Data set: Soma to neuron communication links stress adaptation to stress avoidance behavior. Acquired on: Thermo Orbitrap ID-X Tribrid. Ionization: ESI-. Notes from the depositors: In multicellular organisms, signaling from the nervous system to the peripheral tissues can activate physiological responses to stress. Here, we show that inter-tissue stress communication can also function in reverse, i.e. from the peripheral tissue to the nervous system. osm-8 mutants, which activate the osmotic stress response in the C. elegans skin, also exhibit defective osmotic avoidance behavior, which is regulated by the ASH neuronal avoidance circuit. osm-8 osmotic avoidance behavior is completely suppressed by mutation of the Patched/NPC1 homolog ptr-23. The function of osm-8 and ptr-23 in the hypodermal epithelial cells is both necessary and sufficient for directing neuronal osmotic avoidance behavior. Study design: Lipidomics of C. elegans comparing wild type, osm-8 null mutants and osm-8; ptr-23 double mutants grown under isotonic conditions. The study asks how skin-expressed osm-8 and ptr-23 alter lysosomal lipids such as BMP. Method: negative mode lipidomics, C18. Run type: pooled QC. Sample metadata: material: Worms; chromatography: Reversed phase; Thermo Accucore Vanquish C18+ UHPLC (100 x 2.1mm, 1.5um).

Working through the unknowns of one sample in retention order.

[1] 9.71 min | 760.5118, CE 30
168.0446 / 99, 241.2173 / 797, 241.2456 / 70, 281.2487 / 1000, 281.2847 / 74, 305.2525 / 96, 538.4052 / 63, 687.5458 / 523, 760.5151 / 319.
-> A weak lead: PE 34:2, C39H74NO8P, [M+HCOO]-.
Peaks: 760.5151 C40H75NO10P- precursor; 281.2847 C19H37O-; 281.2487 C18H33O2-; 241.2173 C15H29O2-; 168.0446 C11H6NO-

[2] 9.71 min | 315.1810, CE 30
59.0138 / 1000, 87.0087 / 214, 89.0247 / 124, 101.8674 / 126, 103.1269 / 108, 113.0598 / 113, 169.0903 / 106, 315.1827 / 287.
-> Tentative composition C16H27O6-. The spectrum may be mixed.
Peaks: 315.1827 C16H27O6- precursor; 113.0598 C6H9O2-; 89.0247 C3H5O3-; 87.0087 C3H3O3-; 59.0138 C2H3O2-

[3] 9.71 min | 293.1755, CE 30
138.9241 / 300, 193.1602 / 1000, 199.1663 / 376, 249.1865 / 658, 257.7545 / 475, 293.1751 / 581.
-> C17H25O4-; most likely C17H26O4 as [M-H]-. No structure assigned.
Peaks: 293.1751 C17H25O4- precursor; 249.1865 C16H25O2- loss of CO2; 193.1602 C13H21O- loss of C4H4O3
